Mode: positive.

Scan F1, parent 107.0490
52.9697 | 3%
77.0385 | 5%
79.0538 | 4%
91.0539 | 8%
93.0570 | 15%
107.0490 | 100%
Ion formula C7H7O+; adduct and structure open. It comes off at 10.6 min.

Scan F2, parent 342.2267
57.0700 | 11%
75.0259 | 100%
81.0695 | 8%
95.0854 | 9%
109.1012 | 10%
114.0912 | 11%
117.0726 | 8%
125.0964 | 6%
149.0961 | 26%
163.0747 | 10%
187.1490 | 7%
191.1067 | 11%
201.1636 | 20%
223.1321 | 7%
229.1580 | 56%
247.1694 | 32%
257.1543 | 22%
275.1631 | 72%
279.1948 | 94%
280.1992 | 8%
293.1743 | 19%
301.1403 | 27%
C18H32NO5+; most likely C18H28O5 as [M+NH4]+. No structure assigned. It comes off at 10.7 min.
Peak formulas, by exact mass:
- 57.0700 C4H9+
- 81.0695 C6H9+
- 95.0854 C7H11+
- 109.1012 C8H13+
- 125.0964 C8H13O+
- 149.0961 C10H13O+
- 163.0747 C10H11O2+
- 201.1636 C15H21+
- 223.1321 C13H19O3+
- 229.1580 C16H21O+
- 247.1694 C16H23O2+
- 257.1543 C17H21O2+
- 275.1631 C17H23O3+
- 279.1948 C17H27O3+
- 293.1743 C17H25O4+

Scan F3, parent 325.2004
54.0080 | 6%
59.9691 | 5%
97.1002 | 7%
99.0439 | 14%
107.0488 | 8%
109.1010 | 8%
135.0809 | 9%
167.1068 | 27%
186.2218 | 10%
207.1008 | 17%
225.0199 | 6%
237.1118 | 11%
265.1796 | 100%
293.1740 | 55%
C18H29O5+; most likely C18H28O5 as [M+H]+. No structure assigned. It comes off at 10.5 min.
Peak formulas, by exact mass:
- 97.1002 C7H13+
- 99.0439 C5H7O2+
- 107.0488 C7H7O+
- 109.1010 C8H13+
- 135.0809 C9H11O+
- 167.1068 C10H15O2+
- 207.1008 C12H15O3+
- 237.1118 C13H17O4+
- 265.1796 C16H25O3+
- 293.1740 C17H25O4+

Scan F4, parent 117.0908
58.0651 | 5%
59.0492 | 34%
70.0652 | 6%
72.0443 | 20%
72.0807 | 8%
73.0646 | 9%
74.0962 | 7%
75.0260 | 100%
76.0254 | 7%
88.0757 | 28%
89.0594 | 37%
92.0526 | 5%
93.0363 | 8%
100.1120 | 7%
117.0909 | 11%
Ion formula C6H13O2+; adduct and structure open. Another ion of the same compound would help confirm this. It comes off at 10.6 min.

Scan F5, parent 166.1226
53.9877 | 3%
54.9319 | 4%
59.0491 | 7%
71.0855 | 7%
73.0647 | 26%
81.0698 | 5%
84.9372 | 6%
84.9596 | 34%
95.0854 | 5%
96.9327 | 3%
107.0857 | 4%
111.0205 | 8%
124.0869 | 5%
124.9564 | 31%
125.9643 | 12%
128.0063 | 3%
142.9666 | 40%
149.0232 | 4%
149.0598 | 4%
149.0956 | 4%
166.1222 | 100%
Ion formula C10H16NO+; adduct and structure open. It comes off at 10.5 min.

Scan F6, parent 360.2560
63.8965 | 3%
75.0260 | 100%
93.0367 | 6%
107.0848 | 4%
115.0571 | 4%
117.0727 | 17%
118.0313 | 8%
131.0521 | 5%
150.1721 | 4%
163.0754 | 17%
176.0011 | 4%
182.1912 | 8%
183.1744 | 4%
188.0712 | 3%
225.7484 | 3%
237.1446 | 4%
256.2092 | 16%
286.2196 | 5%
Formula candidates: C19H38NO3S+ (77% of fragment height). If right, neutral C19H37NO3S, [M+H]+. Under C19H38NO3S+: assigned ions: 286.2196 C16H32NOS+, 256.2092 C15H30NS+, 183.1744 C12H23O+, 163.0754 C10H11O2+, 131.0521 C6H11OS+, 118.0313 C4H8NOS+, 117.0727 C6H13S+, 93.0367 C3H9OS+, 75.0260 C3H7S+. It comes off at 10.4 min.

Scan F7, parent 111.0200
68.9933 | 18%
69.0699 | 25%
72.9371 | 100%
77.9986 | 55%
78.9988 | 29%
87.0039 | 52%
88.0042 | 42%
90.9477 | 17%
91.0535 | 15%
No annotation. It comes off at 10.5 min.

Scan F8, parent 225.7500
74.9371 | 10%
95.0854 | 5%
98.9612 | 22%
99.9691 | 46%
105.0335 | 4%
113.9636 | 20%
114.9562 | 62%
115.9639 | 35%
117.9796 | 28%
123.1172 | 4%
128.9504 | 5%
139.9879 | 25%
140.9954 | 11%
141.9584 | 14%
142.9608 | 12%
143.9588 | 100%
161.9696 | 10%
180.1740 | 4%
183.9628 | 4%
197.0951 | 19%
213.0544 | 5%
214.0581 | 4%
Reads as inorganic or metal-containing ion. It comes off at 10.6 min.

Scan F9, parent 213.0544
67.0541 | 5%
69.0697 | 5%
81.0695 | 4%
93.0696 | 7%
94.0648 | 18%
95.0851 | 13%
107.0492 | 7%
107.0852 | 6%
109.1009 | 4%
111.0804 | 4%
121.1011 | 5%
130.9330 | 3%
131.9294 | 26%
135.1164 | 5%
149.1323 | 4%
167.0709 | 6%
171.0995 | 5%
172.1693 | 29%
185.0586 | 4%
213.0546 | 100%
Neutral losses: CO to 185.0586. Fragments with one fitting formula: 107.0492 C7H7O+, 94.0648 C6H8N+. It comes off at 10.5 min.

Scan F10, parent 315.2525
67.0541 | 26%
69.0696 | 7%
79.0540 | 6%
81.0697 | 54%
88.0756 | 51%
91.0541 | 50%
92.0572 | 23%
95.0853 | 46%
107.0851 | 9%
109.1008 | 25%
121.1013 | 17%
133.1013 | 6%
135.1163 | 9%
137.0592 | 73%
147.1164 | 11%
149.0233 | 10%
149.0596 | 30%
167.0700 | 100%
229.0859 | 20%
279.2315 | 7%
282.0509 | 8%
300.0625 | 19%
C18H35O4+; most likely C18H34O4 as [M+H]+. No structure assigned. It comes off at 10.5 min.
Peak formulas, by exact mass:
- 67.0541 C5H7+
- 69.0696 C5H9+
- 79.0540 C6H7+
- 81.0697 C6H9+
- 91.0541 C7H7+
- 95.0853 C7H11+
- 107.0851 C8H11+
- 109.1008 C8H13+
- 121.1013 C9H13+
- 133.1013 C10H13+
- 135.1163 C10H15+
- 137.0592 C8H9O2+
- 147.1164 C11H15+
- 279.2315 C18H31O2+

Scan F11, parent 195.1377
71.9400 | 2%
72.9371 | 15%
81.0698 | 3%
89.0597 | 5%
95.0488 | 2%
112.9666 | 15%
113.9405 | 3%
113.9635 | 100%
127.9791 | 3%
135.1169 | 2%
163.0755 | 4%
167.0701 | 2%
C12H19O2+; most likely C12H18O2 as [M+H]+. No structure assigned. Much of the strong signal is not assigned to this ion. It comes off at 10.7 min.

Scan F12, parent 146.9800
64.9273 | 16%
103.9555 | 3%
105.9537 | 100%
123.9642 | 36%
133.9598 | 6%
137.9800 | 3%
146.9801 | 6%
Reads as inorganic or metal-containing ion. It comes off at 10.6 min.

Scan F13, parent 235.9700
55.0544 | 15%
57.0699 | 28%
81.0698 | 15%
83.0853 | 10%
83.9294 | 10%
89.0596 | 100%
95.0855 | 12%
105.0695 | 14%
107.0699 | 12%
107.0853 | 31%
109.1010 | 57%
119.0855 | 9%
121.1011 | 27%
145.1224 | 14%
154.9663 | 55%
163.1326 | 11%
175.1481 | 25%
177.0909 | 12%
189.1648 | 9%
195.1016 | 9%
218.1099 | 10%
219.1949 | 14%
Not annotated. It comes off at 10.6 min.

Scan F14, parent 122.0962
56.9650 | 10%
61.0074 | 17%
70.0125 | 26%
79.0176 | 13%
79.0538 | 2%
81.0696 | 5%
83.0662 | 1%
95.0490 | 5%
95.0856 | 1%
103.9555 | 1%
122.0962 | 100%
Tentative composition C8H12N+. Another ion of the same compound would help confirm this. It comes off at 10.6 min.

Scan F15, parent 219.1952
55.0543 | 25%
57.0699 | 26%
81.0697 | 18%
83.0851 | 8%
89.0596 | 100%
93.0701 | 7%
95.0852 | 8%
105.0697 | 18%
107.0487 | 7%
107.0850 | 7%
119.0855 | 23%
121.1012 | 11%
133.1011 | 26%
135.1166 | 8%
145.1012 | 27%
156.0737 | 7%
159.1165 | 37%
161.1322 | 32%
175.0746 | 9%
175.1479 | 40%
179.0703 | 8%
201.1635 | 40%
C12H27O3+; most likely C12H26O3 as [M+H]+. No structure assigned. It comes off at 10.6 min.

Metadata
Organisms in the study include: Bacteria, Fungi
MS platform: Q Exactive Plus
Preparation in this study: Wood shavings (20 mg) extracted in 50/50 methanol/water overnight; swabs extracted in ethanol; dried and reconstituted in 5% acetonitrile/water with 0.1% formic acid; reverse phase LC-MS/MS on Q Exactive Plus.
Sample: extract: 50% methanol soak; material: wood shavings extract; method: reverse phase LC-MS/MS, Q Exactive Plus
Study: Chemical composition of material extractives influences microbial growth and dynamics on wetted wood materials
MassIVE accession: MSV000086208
